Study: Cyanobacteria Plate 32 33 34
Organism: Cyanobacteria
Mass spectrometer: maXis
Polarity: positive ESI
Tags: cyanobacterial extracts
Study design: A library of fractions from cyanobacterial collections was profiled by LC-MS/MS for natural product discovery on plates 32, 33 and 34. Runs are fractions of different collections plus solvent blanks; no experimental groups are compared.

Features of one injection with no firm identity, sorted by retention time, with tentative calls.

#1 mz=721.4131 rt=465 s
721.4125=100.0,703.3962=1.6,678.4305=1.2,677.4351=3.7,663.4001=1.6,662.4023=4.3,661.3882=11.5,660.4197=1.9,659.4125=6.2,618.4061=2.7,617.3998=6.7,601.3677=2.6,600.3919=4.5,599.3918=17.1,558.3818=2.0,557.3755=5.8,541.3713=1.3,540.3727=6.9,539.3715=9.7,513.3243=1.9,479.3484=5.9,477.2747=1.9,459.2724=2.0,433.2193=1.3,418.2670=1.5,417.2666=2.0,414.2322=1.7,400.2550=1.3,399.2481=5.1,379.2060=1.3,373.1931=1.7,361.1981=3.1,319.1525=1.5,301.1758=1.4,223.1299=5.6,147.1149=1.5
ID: Ion C37H62NaO12+, likely [M+Na]+ of C37H62O12; structure open. (p = 0.75).
Fragment ions: 721.4125 C37H62NaO12+ (precursor); 661.3882 C35H58NaO10+ (C2H4O2 lost); 660.4197 C36H61NaO9+•; 659.4125 C36H60NaO9+ (CH2O3 lost); 617.3998 C34H58NaO8+; 601.3677 C33H54NaO8+; 513.3243 C24H49O11+; 479.3484 C30H48NaO3+; 399.2481 C23H36NaO4+; 379.2060 C28H27O+; 361.1981 C19H30NaO5+; 301.1758 C17H26NaO3+; 223.1299 C11H20NaO3+

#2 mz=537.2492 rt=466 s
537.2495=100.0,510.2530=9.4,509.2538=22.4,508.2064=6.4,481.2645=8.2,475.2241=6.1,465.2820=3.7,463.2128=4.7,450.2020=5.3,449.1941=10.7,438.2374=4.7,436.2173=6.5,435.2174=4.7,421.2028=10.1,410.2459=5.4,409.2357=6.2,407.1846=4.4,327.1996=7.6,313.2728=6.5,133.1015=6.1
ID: Losses from the precursor: CO to 509.2538. Low-mass fragments fit 133.1015 C10H13+.

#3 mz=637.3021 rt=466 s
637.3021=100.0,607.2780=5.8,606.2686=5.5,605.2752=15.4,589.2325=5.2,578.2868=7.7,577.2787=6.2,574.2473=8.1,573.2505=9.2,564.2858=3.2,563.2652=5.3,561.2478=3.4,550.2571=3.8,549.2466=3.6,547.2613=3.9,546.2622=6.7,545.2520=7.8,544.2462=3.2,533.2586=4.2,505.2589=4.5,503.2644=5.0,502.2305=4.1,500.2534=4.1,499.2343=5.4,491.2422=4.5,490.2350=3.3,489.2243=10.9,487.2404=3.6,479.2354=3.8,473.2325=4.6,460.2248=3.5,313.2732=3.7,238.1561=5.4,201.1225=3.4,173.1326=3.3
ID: Ion C37H41N4O6+, likely [M+H]+ of C37H40N4O6; structure open. (p = 0.79).
Fragment ions: 637.3021 C37H41N4O6+ (precursor); 605.2752 C36H37N4O5+ (CH4O lost); 577.2787 C35H37N4O4+ (C2H4O2 lost); 574.2473 C36H34N2O5+•; 573.2505 C35H33N4O4+ (C2H8O2 lost); 564.2858 C35H38N3O4+ (C2H3NO2 lost); 563.2652 C34H35N4O4+ (C3H6O2 lost); 561.2478 C34H33N4O4+ (C3H8O2 lost); 550.2571 C35H36NO5+ (C2H5N3O lost); 549.2466 C33H33N4O4+ (C4H8O2 lost); 547.2613 C35H35N2O4+ (C2H6N2O2 lost); 533.2586 C35H35NO4+•; 505.2589 C32H33N4O2+; 503.2644 C29H35N4O4+; 500.2534 C30H34N3O4+; 489.2243 C30H33O6+; 487.2404 C33H31N2O2+; 201.1225 C9H17N2O3+; 173.1326 C13H17+
Chance of each structure for C37H40N4O6 [M+H]+: 0.29 C=Cc1c(C)c2cc3nc(c(CC(=O)OC)c4nc(cc5[nH]c(cc1[nH]2)c(C)c5CC)C(C)=C4C(=O)OC)C(=CCC(=O)OC)C3C; 0.28 C=Cc1c(C)c2cc3[nH]c(cc4nc(c(CC(=O)OC)c5nc(cc1[nH]2)C(C)=C5C(=O)OC)C(CCC(=O)OC)C4C)c(C)c3C=C; 0.09 C=Cc1c2[nH]c(c1C)C=C1NC(=C3c4[nH]c(c(C)c4C(=O)C3C(=O)OC)C=c3[nH]c(c(C=O)c3CC)=C2)C(CCC(=O)OCC)C1C; 0.34 something else

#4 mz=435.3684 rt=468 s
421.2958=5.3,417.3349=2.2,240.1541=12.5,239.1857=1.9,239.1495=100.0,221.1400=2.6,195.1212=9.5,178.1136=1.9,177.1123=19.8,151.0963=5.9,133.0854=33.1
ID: Tentatively CCCCCCCCCCCCCCOCCOCCOCCOCCOCCO or a related isomer (C24H50O6, [M+H]+). Likely class: Organooxygen compounds. (p = 0.52).
Fragment ions: 239.1495 C10H23O6+; 195.1212 C8H19O5+; 151.0963 C6H15O4+
Chance of each structure for C24H50O6 [M+H]+: 0.52 CCCCCCCCCCCCCCOCCOCCOCCOCCOCCO; 0.48 something else

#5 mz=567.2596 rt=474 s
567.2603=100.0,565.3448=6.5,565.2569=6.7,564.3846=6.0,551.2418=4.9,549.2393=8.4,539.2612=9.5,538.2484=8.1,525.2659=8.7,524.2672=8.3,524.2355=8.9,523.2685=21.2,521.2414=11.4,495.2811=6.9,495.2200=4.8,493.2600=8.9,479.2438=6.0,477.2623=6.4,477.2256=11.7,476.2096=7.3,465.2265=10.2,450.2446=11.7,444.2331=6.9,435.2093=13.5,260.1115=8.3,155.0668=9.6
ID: Ion C33H35N4O5+, likely [M+H]+ of C33H34N4O5; structure open. Likely class: Tetrapyrroles and derivatives. This scan alone may not settle the call. (p = 0.90).
Fragment ions: 551.2418 C33H33N3O5+•; 539.2612 C32H35N4O4+ (CO lost); 523.2685 C32H35N4O3+ (CO2 lost); 495.2200 C33H27N4O+ (H8O4 lost); 493.2600 C31H33N4O2+ (C2H2O3 lost); 479.2438 C30H31N4O2+ (C3H4O3 lost); 476.2096 C31H28N2O3+•; 465.2265 C29H29N4O2+; 450.2446 C31H32NO2+; 444.2331 C32H30NO+; 435.2093 C29H27N2O2+; 260.1115 C9H16N4O5+•; 155.0668 C3H11N2O5+

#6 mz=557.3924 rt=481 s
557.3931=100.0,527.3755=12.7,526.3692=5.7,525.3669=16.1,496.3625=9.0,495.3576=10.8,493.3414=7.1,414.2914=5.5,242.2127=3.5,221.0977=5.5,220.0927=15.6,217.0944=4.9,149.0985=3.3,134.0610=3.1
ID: Ion C31H54N2NaO5+, likely [M+Na]+ of C31H54N2O5; structure open.

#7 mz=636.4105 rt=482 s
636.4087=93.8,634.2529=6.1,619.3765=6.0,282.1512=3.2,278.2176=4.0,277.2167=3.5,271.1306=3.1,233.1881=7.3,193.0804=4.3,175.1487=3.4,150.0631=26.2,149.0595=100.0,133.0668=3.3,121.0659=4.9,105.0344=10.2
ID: Ion C35H58NO9+, likely [M+NH4]+ of C35H54O9; structure open. (p = 0.87).
Fragment ions: 636.4087 C35H58NO9+ (precursor); 149.0595 C9H9O2+; 105.0344 C7H5O+
Chance of each structure for C35H54O9 [M+NH4]+: 0.17 CC(C)(C)CC(C)(C)c1ccc(OCCOCCOCCOCCOCCOCCOCCOC(=O)c2ccccc2)cc1 (in silico); 0.04 CCCCCCCCc1ccc(OCCOCCOCCOCCOCCOCCOCCOC(=O)c2ccccc2)cc1; 0.79 something else

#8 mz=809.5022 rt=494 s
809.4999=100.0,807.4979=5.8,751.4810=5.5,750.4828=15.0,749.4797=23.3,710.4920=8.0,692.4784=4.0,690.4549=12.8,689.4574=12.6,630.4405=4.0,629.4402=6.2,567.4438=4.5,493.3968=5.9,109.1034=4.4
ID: Losses from the precursor: C2H4O2 to 749.4797, C6H12O6 to 629.4402.

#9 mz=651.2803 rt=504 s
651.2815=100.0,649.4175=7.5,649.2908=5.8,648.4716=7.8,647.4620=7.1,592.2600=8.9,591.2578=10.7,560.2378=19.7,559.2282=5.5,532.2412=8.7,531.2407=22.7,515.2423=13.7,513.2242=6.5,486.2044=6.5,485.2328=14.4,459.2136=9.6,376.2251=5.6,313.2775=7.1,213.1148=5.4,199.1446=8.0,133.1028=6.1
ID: Best ion formula, uncertain: C34H44NaO11+. (p = 0.63).
Fragment ions: 651.2815 C34H44NaO11+ (precursor); 592.2600 C32H41NaO9+•; 559.2282 C31H36NaO8+ (C3H8O3 lost); 531.2407 C32H35O7+; 376.2251 C22H32O5+•

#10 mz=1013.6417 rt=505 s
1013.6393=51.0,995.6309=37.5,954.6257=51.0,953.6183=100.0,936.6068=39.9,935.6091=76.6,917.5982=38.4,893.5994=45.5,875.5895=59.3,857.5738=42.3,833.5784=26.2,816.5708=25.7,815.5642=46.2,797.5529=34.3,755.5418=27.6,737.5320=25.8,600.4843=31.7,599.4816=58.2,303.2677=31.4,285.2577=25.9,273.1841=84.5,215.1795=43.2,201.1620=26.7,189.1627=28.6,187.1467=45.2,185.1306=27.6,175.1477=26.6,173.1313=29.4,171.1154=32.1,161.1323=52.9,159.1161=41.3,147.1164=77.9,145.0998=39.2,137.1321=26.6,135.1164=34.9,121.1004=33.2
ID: Losses from the precursor: H2O to 995.6309, C2H4O2 to 953.6183, C6H12O6 to 833.5784. Low-mass fragments fit 161.1323 C12H17+, 159.1161 C12H15+, 147.1164 C11H15+, 137.1321 C10H17+, 135.1164 C10H15+.

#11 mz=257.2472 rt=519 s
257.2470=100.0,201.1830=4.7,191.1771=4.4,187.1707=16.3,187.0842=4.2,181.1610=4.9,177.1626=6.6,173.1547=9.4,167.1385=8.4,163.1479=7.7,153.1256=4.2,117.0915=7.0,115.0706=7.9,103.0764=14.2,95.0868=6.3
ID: The ion is C16H33O2+. This scan alone may not settle the call.

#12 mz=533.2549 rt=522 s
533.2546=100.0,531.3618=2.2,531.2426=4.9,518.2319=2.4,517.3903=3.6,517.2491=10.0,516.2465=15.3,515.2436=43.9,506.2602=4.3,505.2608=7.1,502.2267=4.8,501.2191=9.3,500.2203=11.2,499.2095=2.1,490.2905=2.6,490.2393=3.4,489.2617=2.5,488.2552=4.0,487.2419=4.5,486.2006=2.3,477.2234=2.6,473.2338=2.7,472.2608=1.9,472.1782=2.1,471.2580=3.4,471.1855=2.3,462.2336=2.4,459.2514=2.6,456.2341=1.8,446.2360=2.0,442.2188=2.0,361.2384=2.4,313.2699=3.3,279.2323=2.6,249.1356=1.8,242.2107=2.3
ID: Best ion formula, uncertain: C33H33N4O3+. (p = 0.60).
Fragment ions: 533.2546 C33H33N4O3+ (precursor); 515.2436 C33H31N4O2+ (H2O lost); 505.2608 C32H33N4O2+ (CO lost); 500.2203 C32H28N4O2+•; 499.2095 C32H27N4O2+ (CH6O lost); 489.2617 C32H33N4O+ (CO2 lost); 473.2338 C31H29N4O+ (C2H4O2 lost); 442.2188 C32H28NO+ (CH5N3O2 lost)

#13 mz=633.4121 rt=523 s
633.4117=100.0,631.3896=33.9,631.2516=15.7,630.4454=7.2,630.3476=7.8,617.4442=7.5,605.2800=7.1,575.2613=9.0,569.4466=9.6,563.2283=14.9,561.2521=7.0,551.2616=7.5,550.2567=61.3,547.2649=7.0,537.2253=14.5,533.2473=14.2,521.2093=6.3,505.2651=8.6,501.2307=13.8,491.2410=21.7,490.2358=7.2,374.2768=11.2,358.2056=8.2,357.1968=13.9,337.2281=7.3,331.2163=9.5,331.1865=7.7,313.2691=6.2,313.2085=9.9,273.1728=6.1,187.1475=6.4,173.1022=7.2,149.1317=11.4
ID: Low-mass fragments fit 173.1022 C6H13N4O2+, 149.1317 C11H17+.

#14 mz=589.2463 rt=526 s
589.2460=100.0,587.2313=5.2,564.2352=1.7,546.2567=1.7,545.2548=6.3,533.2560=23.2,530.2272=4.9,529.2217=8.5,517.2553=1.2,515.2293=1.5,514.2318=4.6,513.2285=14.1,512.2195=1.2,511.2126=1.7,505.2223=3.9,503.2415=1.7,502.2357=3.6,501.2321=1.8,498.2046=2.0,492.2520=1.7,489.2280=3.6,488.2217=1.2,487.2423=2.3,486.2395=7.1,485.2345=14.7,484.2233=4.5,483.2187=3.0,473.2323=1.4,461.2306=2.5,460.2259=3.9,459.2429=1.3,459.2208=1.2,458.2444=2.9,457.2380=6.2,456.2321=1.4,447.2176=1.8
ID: [M+H]+ of C35H32N4O5, probably C=CC1=C(C)c2cc3[nH]c(cc4nc(c5c6[nH]c(cc1n2)c(C)c6C(=O)C5C(O)OC)C(C=CC(=O)O)=C4C)c(C)c3C=C. (p = 0.71).
Fragment ions: 589.2460 C35H33N4O5+ (precursor); 545.2548 C34H33N4O3+ (CO2 lost); 533.2560 C33H33N4O3+ (C2O2 lost); 529.2217 C33H29N4O3+ (C2H4O2 lost); 513.2285 C33H29N4O2+ (C2H4O3 lost); 511.2126 C33H27N4O2+ (C2H6O3 lost); 505.2223 C31H29N4O3+ (C4H4O2 lost); 489.2280 C31H29N4O2+; 488.2217 C33H30NO3+; 484.2233 C29H30N3O4+; 459.2208 C30H27N4O+; 458.2444 C31H30N4+•; 456.2321 C33H30NO+
Chance of each structure for C35H32N4O5 [M+H]+: 0.71 C=CC1=C(C)c2cc3[nH]c(cc4nc(c5c6[nH]c(cc1n2)c(C)c6C(=O)C5C(O)OC)C(C=CC(=O)O)=C4C)c(C)c3C=C; 0.29 something else

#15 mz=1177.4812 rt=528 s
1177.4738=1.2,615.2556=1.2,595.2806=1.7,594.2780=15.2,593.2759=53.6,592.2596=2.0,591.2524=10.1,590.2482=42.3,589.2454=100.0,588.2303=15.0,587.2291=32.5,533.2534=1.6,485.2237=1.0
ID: The ion is C70H65N8O10+. This ion alone may not settle the call. Much of the strong signal is not assigned to this ion.

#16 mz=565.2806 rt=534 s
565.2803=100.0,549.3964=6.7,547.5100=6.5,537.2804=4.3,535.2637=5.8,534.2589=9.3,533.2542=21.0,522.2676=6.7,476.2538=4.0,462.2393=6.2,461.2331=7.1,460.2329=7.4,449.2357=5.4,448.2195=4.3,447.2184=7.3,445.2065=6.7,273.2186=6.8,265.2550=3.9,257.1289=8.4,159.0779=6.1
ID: Ion C34H37N4O4+, likely [M+H]+ of C34H36N4O4; structure open. Likely class: Tetrapyrroles and derivatives. This scan alone may not settle the call. (p = 0.84).
Fragment ions: 565.2803 C34H37N4O4+ (precursor); 533.2542 C33H33N4O3+ (CH4O lost); 476.2538 C28H34N3O4+ (C6H3N lost); 461.2331 C30H29N4O+; 460.2329 C28H32N2O4+•; 449.2357 C29H29N4O+; 447.2184 C29H27N4O+; 445.2065 C31H27NO2+•; 257.1289 C15H17N2O2+; 159.0779 C9H9N3+•
Chance of each structure for C34H36N4O4 [M+H]+: 0.10 C=Cc1c2[nH]c(c1C)C=C1NC(=C3c4[nH]c(c(C)c4C(=O)C3C(=O)OC)C=c3[nH]c(c(C=O)c3CC)=C2)C(CC)C1C; 0.04 C=Cc1c2[nH]c(c1C)C=C1NC(=C3c4[nH]c(c(C)c4C(=O)C3C(=O)OC)C=c3[nH]c(c(C)c3C)=C2)C(CCC=O)C1C; 0.04 Aristophyll B, C=CC1=C(C)c2cc3[nH]c(cc4nc(cc5[nH]c(cc1n2)c(C)c5CC)C(C)=C4C(=O)OC)c(CCC(=O)OC)c3C; 0.82 something else
